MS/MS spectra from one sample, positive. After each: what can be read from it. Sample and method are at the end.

{"Spectrum": "S1", "Z": "1+", "Precursor": 355.2230, "mzs": [70.065, 82.065, 84.081, 86.096, 98.060, 99.092, 107.085, 130.086, 198.059, 208.133, 210.149, 216.069, 274.180, 291.206, 309.217, 337.213, 338.256, 355.223], "intensities": [5, 76, 100, 9, 14, 7, 2, 27, 4, 10, 8, 7, 9, 29, 37, 4, 5, 61], "ann": ["C4H8N+", "C5H8N+", "C5H10N+", "C5H12N+", "C5H8NO+", "C5H11N2+", "", "C6H12NO2+", "", "C12H18NO2+", "C12H20NO2+", "", "C17H24NO2+", "C17H27N2O2+", "C17H29N2O3+", "", "", "precursor"]}
Ion formula probably C18H31N2O5+. This scan alone may not settle the call. RT = 2.9 min

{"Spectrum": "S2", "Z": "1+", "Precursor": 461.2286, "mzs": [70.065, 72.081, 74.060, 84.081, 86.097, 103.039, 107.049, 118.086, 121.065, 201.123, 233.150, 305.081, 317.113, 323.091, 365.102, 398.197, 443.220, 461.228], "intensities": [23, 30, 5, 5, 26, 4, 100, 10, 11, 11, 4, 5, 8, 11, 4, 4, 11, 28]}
Fragments with one fitting formula: 121.065 C8H9O+, 118.086 C5H12NO2+, 107.049 C7H7O+, 86.097 C5H12N+, 84.081 C5H10N+, 72.081 C4H10N+, 70.065 C4H8N+. Formula candidates: C24H33N2O7+ (81% of fragment height). RT = 2.9 min

{"Spectrum": "S3", "Z": "1+", "Precursor": 402.1989, "mzs": [70.065, 72.081, 84.081, 86.096, 116.071, 142.047, 167.070, 169.134, 188.068, 197.129, 206.055, 209.126, 211.106, 255.131, 314.231, 358.174, 385.306, 402.201], "intensities": [85, 36, 15, 31, 13, 6, 6, 66, 45, 20, 19, 13, 27, 33, 23, 38, 13, 100], "ann": ["C4H8N+", "C4H10N+", "C5H10N+", "C5H12N+", "C5H10NO2+", "C4H9NNaO3+", "C9H11O3+", "C9H17N2O+", "C9H11NNaO2+", "", "", "C9H18N2NaO2+", "C8H16N2NaO3+", "C10H20N2NaO4+", "", "C17H25N3NaO4+", "", "precursor"]}
C19H29N3NaO5+; most likely C19H29N3O5 as [M+Na]+. No structure assigned. This scan alone may not settle the call. RT = 2.9 min.
Structure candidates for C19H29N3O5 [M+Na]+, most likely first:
  Thr-Ile-Phe, CCC(C)C(NC(=O)C(N)C(C)O)C(=O)NC(Cc1ccccc1)C(=O)O: 10%
  not listed: 90%

{"Spectrum": "S4", "Z": "1+", "Precursor": 235.1075, "mzs": [147.092, 161.107, 173.071, 189.102, 191.081, 192.085, 217.097, 218.101, 235.108], "intensities": [16, 4, 5, 15, 63, 3, 83, 5, 100], "ann": ["C9H11N2+", "C10H13N2+", "C10H9N2O+", "C11H13N2O+", "C10H11N2O2+", "", "C12H13N2O2+", "", "precursor"]}
Tentatively 4-(2-hydroxyethyl)-6,7-dimethyl-1H-quinoxaline-2,3-dione, Cc1cc2[nH]c(=O)c(=O)n(CCO)c2cc1C (C12H14N2O3, [M+H]+). RT = 2.9 min.
Structure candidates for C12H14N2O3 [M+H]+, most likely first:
  4-(2-hydroxyethyl)-6,7-dimethyl-1H-quinoxaline-2,3-dione, Cc1cc2[nH]c(=O)c(=O)n(CCO)c2cc1C: 56%
  not listed: 44%

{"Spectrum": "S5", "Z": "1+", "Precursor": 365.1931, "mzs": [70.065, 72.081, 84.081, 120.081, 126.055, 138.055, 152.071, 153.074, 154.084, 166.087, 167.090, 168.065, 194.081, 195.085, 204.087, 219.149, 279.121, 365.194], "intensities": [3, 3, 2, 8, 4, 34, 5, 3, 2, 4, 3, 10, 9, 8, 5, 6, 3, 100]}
Fragments with one fitting formula: 166.087 C9H12NO2+, 152.071 C8H10NO2+, 138.055 C7H8NO2+, 126.055 C6H8NO2+, 120.081 C8H10N+, 72.081 C4H10N+, 70.065 C4H8N+. RT = 2.9 min

{"Spectrum": "S6", "Z": "1+", "Precursor": 291.0970, "mzs": [69.070, 81.070, 85.028, 105.070, 111.044, 119.086, 130.065, 132.081, 146.060, 159.092, 170.060, 184.076, 185.070, 188.071, 201.102, 227.082, 245.092, 269.033], "intensities": [15, 16, 18, 18, 16, 17, 100, 17, 21, 89, 37, 25, 45, 93, 28, 90, 81, 18], "ann": ["C5H9+", "C6H9+", "C4H5O2+", "C8H9+", "C6H7O2+", "C9H11+", "C9H8N+", "C9H10N+", "C9H8NO+", "C10H11N2+", "C11H8NO+", "C12H10NO+", "C11H9N2O+", "C11H10NO2+", "C12H13N2O+", "C13H11N2O2+", "C13H13N2O3+", ""]}
Tentatively Malonyltryptophan, O=C(O)CC(=O)NC(Cc1c[nH]c2ccccc12)C(=O)O (C14H14N2O5, [M+H]+). RT = 2.9 min.
Structure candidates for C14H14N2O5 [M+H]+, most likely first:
  Malonyltryptophan, O=C(O)CC(=O)NC(Cc1c[nH]c2ccccc12)C(=O)O: 64%
  not listed: 36%

{"Spectrum": "S7", "Z": "1+", "Precursor": 591.3234, "mzs": [70.065, 86.096, 116.071, 155.117, 173.128, 201.123, 204.087, 229.155, 251.139, 279.134, 281.149, 299.159, 309.144, 317.170, 327.155, 345.166, 392.218, 422.227], "intensities": [20, 88, 74, 12, 23, 15, 31, 52, 100, 65, 99, 78, 57, 45, 45, 28, 40, 34], "ann": ["C4H8N+", "C5H12N+", "C5H10NO2+", "C8H15N2O+", "C8H17N2O2+", "C9H17N2O3+", "C8H14NO5+", "C11H21N2O3+", "C13H19N2O3+", "C14H19N2O4+", "C14H21N2O4+", "C14H23N2O5+", "C15H21N2O5+", "C14H25N2O6+", "C15H23N2O6+", "C15H25N2O7+", "C22H32O6+•", ""]}
C26H47N4O11+; most likely C26H46N4O11 as [M+H]+. No structure assigned. RT = 2.9 min

{"Spectrum": "S8", "Z": "1+", "Precursor": 351.1527, "mzs": [86.096, 138.053, 154.084, 162.055, 176.068, 194.042, 238.068, 239.071, 248.140, 251.137, 254.099, 307.125, 351.152], "intensities": [2, 3, 4, 4, 2, 10, 100, 5, 6, 4, 4, 3, 71], "ann": ["", "", "", "", "", "C7H9NNaO4+", "C9H13NNaO5+", "", "", "", "C10H17NNaO5+", "", "precursor"]}
C15H24N2NaO6+; most likely C15H24N2O6 as [M+Na]+. No structure assigned. This ion alone may not settle the call. RT = 2.9 min

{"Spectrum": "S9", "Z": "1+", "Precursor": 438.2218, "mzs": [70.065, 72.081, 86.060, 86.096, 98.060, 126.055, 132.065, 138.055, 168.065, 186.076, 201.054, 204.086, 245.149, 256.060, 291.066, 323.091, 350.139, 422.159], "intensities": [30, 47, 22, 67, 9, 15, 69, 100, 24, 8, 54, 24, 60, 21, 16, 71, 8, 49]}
Fragments with one fitting formula: 168.065 C8H10NO3+, 138.055 C7H8NO2+, 132.065 C5H10NO3+, 126.055 C6H8NO2+, 98.060 C5H8NO+, 86.096 C5H12N+, 86.060 C4H8NO+, 72.081 C4H10N+, 70.065 C4H8N+. RT = 2.9 min

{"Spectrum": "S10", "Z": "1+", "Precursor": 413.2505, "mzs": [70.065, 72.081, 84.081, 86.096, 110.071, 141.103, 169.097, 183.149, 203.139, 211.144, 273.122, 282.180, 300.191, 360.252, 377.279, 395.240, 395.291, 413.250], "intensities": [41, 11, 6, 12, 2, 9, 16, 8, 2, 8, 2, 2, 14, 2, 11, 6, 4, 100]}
Mass differences fit H2O to 395.240. Fragments with one fitting formula: 169.097 C8H13N2O2+, 141.103 C7H13N2O+, 86.096 C5H12N+, 84.081 C5H10N+, 72.081 C4H10N+, 70.065 C4H8N+. Formula candidates: C18H33N6O5+ (84% of fragment height). RT = 2.9 min

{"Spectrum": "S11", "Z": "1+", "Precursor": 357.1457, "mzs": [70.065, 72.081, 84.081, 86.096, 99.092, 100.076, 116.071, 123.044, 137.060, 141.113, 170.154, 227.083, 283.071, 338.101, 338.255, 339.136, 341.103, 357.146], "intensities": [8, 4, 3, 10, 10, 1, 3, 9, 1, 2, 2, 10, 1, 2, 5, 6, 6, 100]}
Mass differences fit H2O to 339.136. Fragments with one fitting formula: 141.113 C6H13N4+, 123.044 C7H7O2+, 116.071 C5H10NO2+, 100.076 C5H10NO+, 99.092 C5H11N2+, 86.096 C5H12N+, 84.081 C5H10N+, 72.081 C4H10N+, 70.065 C4H8N+. RT = 3.0 min

{"Spectrum": "S12", "Z": "1+", "Precursor": 439.1865, "mzs": [70.065, 72.081, 86.096, 138.055, 183.149, 201.054, 211.144, 256.060, 265.085, 291.065, 297.112, 298.107, 323.091, 324.094, 394.164, 422.160, 423.162, 439.186], "intensities": [30, 85, 10, 15, 10, 94, 8, 43, 9, 27, 10, 15, 100, 11, 11, 70, 9, 78], "ann": ["C4H8N+", "C4H10N+", "C5H12N+", "C7H8NO2+", "C10H19N2O+", "C12H9O3+", "C11H19N2O2+", "C14H10NO4+", "C17H13O3+", "C18H11O4+", "C18H17O4+", "C17H16NO4+", "C19H15O5+", "", "C23H24NO5+", "C24H24NO6+", "", "precursor"]}
C24H27N2O6+; most likely C24H26N2O6 as [M+H]+. No structure assigned. RT = 3.0 min

{"Spectrum": "S13", "Z": "1+", "Precursor": 621.3136, "mzs": [70.065, 86.096, 116.071, 120.081, 187.144, 200.092, 221.129, 251.139, 263.139, 265.155, 269.149, 279.134, 293.149, 295.165, 313.175, 323.160, 331.185, 440.218], "intensities": [15, 35, 100, 69, 20, 13, 26, 35, 86, 58, 12, 27, 28, 72, 24, 41, 17, 13], "ann": ["C4H8N+", "C5H12N+", "C5H10NO2+", "C8H10N+", "C9H19N2O2+", "C9H14NO4+", "C12H17N2O2+", "C13H19N2O3+", "C14H19N2O3+", "C14H21N2O3+", "C13H21N2O4+", "C14H19N2O4+", "C15H21N2O4+", "C15H23N2O4+", "C15H25N2O5+", "C16H23N2O5+", "C15H27N2O6+", "C24H30N3O5+"]}
C30H45N4O10+; most likely C30H44N4O10 as [M+H]+. No structure assigned. RT = 3.0 min

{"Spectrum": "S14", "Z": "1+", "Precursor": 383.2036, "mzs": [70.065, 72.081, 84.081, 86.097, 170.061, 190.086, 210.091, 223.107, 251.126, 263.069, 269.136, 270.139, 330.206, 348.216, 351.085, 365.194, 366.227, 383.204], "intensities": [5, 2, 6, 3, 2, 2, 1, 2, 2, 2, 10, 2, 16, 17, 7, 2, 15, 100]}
Mass differences fit H2O to 365.194. Fragments with one fitting formula: 86.097 C5H12N+, 84.081 C5H10N+, 72.081 C4H10N+, 70.065 C4H8N+. RT = 3.0 min

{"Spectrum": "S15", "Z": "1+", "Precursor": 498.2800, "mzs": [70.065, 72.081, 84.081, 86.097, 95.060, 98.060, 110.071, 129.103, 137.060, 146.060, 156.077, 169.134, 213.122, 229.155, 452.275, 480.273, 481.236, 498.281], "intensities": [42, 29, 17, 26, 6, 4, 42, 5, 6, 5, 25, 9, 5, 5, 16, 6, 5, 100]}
Mass differences fit CH2O2 to 452.275. Formula candidates: C24H40N3O8+ (90% of fragment height). Top candidate: [M+H]+ of C24H39N3O8. If C24H40N3O8+: peaks explained: 452.275 C23H38N3O6+, 229.155 C11H21N2O3+, 213.122 C10H17N2O3+, 169.134 C9H17N2O+, 156.077 C6H10N3O2+, 146.060 C9H8NO+, 137.060 C8H9O2+, 129.103 C6H13N2O+, 110.071 C5H8N3+, 98.060 C5H8NO+, 95.060 C5H7N2+, 86.097 C5H12N+, 84.081 C5H10N+, 72.081 C4H10N+, 70.065 C4H8N+. RT = 3.0 min

{"Spectrum": "S16", "Z": "1+", "Precursor": 452.2387, "mzs": [86.097, 100.076, 146.081, 147.085, 156.065, 173.092, 213.160, 241.155, 259.165, 287.160], "intensities": [27, 45, 100, 3, 5, 4, 5, 5, 43, 5], "ann": ["C5H12N+", "C5H10NO+", "C6H12NO3+", "", "C7H10NO3+", "", "C11H21N2O2+", "C12H21N2O3+", "C12H23N2O4+", "C13H23N2O5+"]}
C22H34N3O7+; most likely C22H33N3O7 as [M+H]+. No structure assigned. RT = 3.0 min

{"Spectrum": "S17", "Z": "1+", "Precursor": 313.1057, "mzs": [81.070, 85.028, 121.065, 123.044, 140.070, 149.060, 150.063, 151.039, 165.055, 272.056, 286.071, 295.096, 295.204, 313.107], "intensities": [3, 4, 2, 3, 3, 100, 4, 4, 13, 3, 3, 10, 3, 15], "ann": ["", "", "", "", "", "C9H9O2+", "", "", "C9H9O3+", "", "", "C18H15O4+", "", "precursor"]}
C18H17O5+; most likely C18H16O5 as [M+H]+. No structure assigned. RT = 3.0 min

{"Spectrum": "S18", "Z": "1+", "Precursor": 470.2600, "mzs": [70.065, 72.081, 84.044, 86.097, 98.060, 101.071, 132.102, 157.108, 177.055, 183.113, 197.129, 211.108, 234.112, 242.149, 243.133, 255.102, 297.110, 339.166], "intensities": [32, 25, 51, 26, 18, 100, 18, 22, 28, 60, 27, 24, 13, 25, 32, 23, 17, 31], "ann": ["C4H8N+", "C4H10N+", "C4H6NO+", "C5H12N+", "C5H8NO+", "C4H9N2O+", "C6H14NO2+", "C6H13N4O+", "C10H9O3+", "C9H15N2O2+", "C10H17N2O2+", "C10H15N2O3+", "C13H16NO3+", "C11H20N3O3+", "C11H19N2O4+", "C16H15O3+", "", "C15H23N4O5+"]}
Ion formula probably C21H36N5O7+. RT = 3.0 min

{"Spectrum": "S19", "Z": "1+", "Precursor": 443.2185, "mzs": [70.065, 72.081, 84.081, 86.097, 116.070, 145.028, 177.055, 187.143, 206.118, 215.139, 229.154, 271.095, 281.080, 313.107, 354.132, 355.118, 425.208, 443.219], "intensities": [100, 89, 26, 64, 29, 8, 29, 11, 12, 14, 8, 10, 9, 13, 8, 12, 62, 64], "ann": ["C4H8N+", "C4H10N+", "C5H10N+", "C5H12N+", "C5H10NO2+", "C9H5O2+", "C10H9O3+", "C9H19N2O2+", "C12H16NO2+", "C10H19N2O3+", "C11H21N2O3+", "", "C17H13O4+", "C18H17O5+", "C20H20NO5+", "C20H19O6+", "C24H29N2O5+", "precursor"]}
The ion is C24H31N2O6+. This scan alone may not settle the call. RT = 3.0 min

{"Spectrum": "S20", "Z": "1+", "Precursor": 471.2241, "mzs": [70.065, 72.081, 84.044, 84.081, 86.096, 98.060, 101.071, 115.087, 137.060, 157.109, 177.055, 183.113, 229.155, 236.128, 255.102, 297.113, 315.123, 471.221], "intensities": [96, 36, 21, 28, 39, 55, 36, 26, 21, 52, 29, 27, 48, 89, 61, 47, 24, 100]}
Fragments with one fitting formula: 115.087 C5H11N2O+, 101.071 C4H9N2O+, 98.060 C5H8NO+, 86.096 C5H12N+, 84.081 C5H10N+, 84.044 C4H6NO+, 72.081 C4H10N+, 70.065 C4H8N+. RT = 3.0 min

{"Spectrum": "S21", "Z": "1+", "Precursor": 307.1656, "mzs": [81.070, 88.040, 95.086, 120.081, 122.097, 130.050, 133.101, 136.076, 138.091, 148.076, 149.096, 150.091, 152.071, 164.071, 182.081, 261.160, 289.179, 307.163], "intensities": [8, 14, 9, 8, 8, 13, 8, 10, 27, 13, 7, 35, 19, 100, 23, 7, 9, 49], "ann": ["C6H9+", "C3H6NO2+", "C7H11+", "C8H10N+", "C8H12N+", "C5H8NO3+", "C10H13+", "C8H10NO+", "C8H12NO+", "C9H10NO+", "C10H13O+", "C9H12NO+", "C8H10NO2+", "C9H10NO2+", "C9H12NO3+", "C15H21N2O2+", "", "precursor"]}
Ion formula probably C16H23N2O4+. This scan alone may not settle the call. RT = 3.0 min

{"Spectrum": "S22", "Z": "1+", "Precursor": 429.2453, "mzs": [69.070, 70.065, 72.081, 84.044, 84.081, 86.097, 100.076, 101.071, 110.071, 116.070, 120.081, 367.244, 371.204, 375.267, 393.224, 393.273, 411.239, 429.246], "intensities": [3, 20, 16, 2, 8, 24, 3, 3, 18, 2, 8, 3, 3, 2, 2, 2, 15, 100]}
Formula candidates: C18H33N6O6+ (83% of fragment height). Top candidate: [M+H]+ of C18H32N6O6. If C18H33N6O6+: main product ions: 393.224 C18H29N6O4+, 371.204 C15H27N6O5+, 367.244 C17H31N6O3+, 120.081 C8H10N+, 116.070 C5H10NO2+, 110.071 C5H8N3+, 101.071 C4H9N2O+, 100.076 C5H10NO+, 86.097 C5H12N+, 84.081 C5H10N+, 84.044 C4H6NO+, 72.081 C4H10N+, 70.065 C4H8N+, 69.070 C5H9+. RT = 3.0 min

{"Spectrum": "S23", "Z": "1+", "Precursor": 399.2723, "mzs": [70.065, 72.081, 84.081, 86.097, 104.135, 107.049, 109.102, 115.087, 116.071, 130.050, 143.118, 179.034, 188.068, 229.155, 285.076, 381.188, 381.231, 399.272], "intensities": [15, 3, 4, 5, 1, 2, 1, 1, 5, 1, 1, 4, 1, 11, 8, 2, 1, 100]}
Fragments with one fitting formula: 143.118 C7H15N2O+, 130.050 C5H8NO3+, 116.071 C5H10NO2+, 115.087 C5H11N2O+, 109.102 C8H13+, 107.049 C7H7O+, 86.097 C5H12N+, 84.081 C5H10N+, 72.081 C4H10N+, 70.065 C4H8N+. RT = 3.0 min

{"Spectrum": "S24", "Z": "1+", "Precursor": 315.1220, "mzs": [70.065, 81.070, 84.081, 86.097, 107.049, 123.044, 149.060, 150.063, 159.116, 161.060, 252.195, 261.091, 270.206, 279.102, 297.112, 297.184, 297.222, 315.124], "intensities": [6, 4, 7, 9, 55, 13, 100, 8, 6, 10, 8, 3, 20, 16, 17, 8, 14, 13], "ann": ["", "", "", "", "C7H7O+", "C7H7O2+", "C9H9O2+", "", "C12H15+", "C10H9O2+", "", "", "", "C18H15O3+", "C18H17O4+", "", "", "precursor"]}
C18H19O5+; most likely C18H18O5 as [M+H]+. No structure assigned. Likely class: Furanoid lignans. RT = 3.0 min.
Structure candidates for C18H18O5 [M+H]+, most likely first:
  4-Hydroxyenterolactone, O=C1OCC(Cc2cccc(O)c2)C1Cc1ccc(O)c(O)c1: 23%
  4'-Hydroxyenterolactone, O=C1OCC(Cc2ccc(O)c(O)c2)C1Cc1cccc(O)c1: 20%
  5-Hydroxyenterolactone, O=C1OCC(Cc2cccc(O)c2)C1Cc1cc(O)cc(O)c1: 6%
  2'-Hydroxyenterolactone, O=C1OCC(Cc2cccc(O)c2O)C1Cc1cccc(O)c1: 5%
  not listed: 46%

{"Spectrum": "S25", "Z": "1+", "Precursor": 472.2811, "mzs": [70.065, 72.081, 84.081, 86.097, 116.071, 120.081, 137.060, 143.118, 183.149, 197.128, 199.108, 211.144, 227.103, 236.128, 243.134, 358.199, 455.252, 472.283], "intensities": [100, 16, 12, 44, 18, 14, 16, 10, 18, 10, 27, 14, 26, 62, 28, 22, 10, 50], "ann": ["C4H8N+", "C4H10N+", "C5H10N+", "C5H12N+", "C5H10NO2+", "C8H10N+", "C8H9O2+", "C7H15N2O+", "C10H19N2O+", "C10H17N2O2+", "C9H15N2O3+", "C11H19N2O2+", "C10H15N2O4+", "C13H18NO3+", "C11H19N2O4+", "", "C26H35N2O5+", "precursor"]}
Ion formula probably C26H38N3O5+. This scan alone may not settle the call. RT = 3.1 min.
Structure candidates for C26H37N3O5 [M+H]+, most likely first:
  COc1cc(CCC(=O)NCCCN(CCCCN)C(=O)CCc2ccc(O)cc2)ccc1O (in silico): 7%
  COc1cc(CCC(=O)N(CCCCN)CCCNC(=O)CCc2ccc(O)cc2)ccc1O (in silico): 3%
  not listed: 90%

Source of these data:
Species: Homo sapiens
Acquired on: Q Exactive
Preparation in this study: Fecal samples resuspended in 5 or 50 percent ACN or MeOH; Q Exactive LC-MS/MS.
Study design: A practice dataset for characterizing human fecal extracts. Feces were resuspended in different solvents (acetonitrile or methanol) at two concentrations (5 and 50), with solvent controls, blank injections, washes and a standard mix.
Extract: 5% methanol
Material: feces
Study: Fecal characterization test dataset
Tags: feces
